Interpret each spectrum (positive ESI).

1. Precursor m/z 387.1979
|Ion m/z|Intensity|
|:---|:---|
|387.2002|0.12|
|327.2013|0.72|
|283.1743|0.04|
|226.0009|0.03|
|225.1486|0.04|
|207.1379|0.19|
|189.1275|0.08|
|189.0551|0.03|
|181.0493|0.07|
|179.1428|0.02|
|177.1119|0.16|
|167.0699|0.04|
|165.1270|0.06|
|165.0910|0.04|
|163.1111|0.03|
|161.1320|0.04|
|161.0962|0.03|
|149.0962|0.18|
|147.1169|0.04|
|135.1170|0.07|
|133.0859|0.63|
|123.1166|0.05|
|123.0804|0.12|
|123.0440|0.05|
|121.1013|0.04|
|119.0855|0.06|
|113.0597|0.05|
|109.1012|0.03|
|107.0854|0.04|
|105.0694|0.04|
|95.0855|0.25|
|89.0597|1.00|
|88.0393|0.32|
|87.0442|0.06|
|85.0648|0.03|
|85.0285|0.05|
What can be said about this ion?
Ion formula probably C14H31N2O10+. This ion alone may not settle the call. Estimated probability 0.61. Observed at 2.4 min.
Peaks:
  m/z 387.2002 C14H31N2O10+ (precursor)
  m/z 283.1743 C12H27O7+
  m/z 207.1379 C13H19O2+
  m/z 189.1275 C13H17O+
  m/z 181.0493 C9H9O4+
  m/z 177.1119 C8H17O4+
  m/z 165.1270 C11H17O+
  m/z 161.1320 C12H17+
  m/z 149.0962 C10H13O+
  m/z 147.1169 C11H15+
  m/z 135.1170 C10H15+
  m/z 133.0859 C6H13O3+
  m/z 123.1166 C9H15+
  m/z 123.0440 C7H7O2+
  m/z 119.0855 C9H11+
  m/z 113.0597 C6H9O2+
  m/z 107.0854 C8H11+
  m/z 95.0855 C7H11+
  m/z 89.0597 C4H9O2+
  m/z 88.0393 C3H6NO2+
  m/z 87.0442 C4H7O2+
  m/z 85.0285 C4H5O2+

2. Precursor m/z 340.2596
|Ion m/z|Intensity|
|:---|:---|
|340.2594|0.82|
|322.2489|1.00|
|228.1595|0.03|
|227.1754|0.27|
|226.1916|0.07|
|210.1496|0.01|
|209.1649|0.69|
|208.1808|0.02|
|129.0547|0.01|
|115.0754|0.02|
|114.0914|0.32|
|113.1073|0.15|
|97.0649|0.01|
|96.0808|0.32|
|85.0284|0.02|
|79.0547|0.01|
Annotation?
[M+H]+ of C18H33N3O3, probably O=C1CCCCCNC(=O)CCCCCNC(=O)CCCCCN1. Likely class: Lactams. Estimated probability 0.75. Observed at 2.4 min.
Possible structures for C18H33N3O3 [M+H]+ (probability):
  75% O=C1CCCCCNC(=O)CCCCCNC(=O)CCCCCN1
  25% not listed
Peaks:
  m/z 340.2594 C18H34N3O3+ (precursor)
  m/z 322.2489 C18H32N3O2+
  m/z 227.1754 C12H23N2O2+
  m/z 226.1916 C12H24N3O+
  m/z 209.1649 C12H21N2O+
  m/z 114.0914 C6H12NO+
  m/z 113.1073 C6H13N2+
  m/z 96.0808 C6H10N+

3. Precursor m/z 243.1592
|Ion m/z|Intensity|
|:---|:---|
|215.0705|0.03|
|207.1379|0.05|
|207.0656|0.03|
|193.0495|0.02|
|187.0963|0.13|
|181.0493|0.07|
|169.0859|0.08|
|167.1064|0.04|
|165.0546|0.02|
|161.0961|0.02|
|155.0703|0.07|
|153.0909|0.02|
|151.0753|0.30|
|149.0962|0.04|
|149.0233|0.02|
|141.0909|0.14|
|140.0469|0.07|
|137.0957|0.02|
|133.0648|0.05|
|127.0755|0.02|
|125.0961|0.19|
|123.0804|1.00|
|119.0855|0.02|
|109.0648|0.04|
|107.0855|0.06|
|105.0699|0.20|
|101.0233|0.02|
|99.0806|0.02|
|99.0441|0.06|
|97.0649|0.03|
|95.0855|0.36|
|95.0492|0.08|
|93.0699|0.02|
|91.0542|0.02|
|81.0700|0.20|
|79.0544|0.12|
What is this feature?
Likely formula C13H22O4 ([M+H]+, ion C13H23O4+). Estimated probability 0.89. Observed at 2.4 min.
Peaks:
  m/z 207.1379 C13H19O2+
  m/z 187.0963 C9H15O4+
  m/z 169.0859 C9H13O3+
  m/z 155.0703 C8H11O3+
  m/z 141.0909 C8H13O2+
  m/z 133.0648 C9H9O+
  m/z 125.0961 C8H13O+
  m/z 109.0648 C7H9O+
  m/z 107.0855 C8H11+
  m/z 105.0699 C8H9+
  m/z 99.0441 C5H7O2+
  m/z 95.0855 C7H11+
  m/z 95.0492 C6H7O+
  m/z 81.0700 C6H9+
  m/z 79.0544 C6H7+

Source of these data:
Species named by the depositors: Homo sapiens
Acquired on: Q Exactive
Study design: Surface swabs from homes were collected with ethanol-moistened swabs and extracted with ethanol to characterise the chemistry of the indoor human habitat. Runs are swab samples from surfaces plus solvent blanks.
Extract: ethanol
Setting: house
Material: surface swab
Data set: Homechem LCMS data
Repository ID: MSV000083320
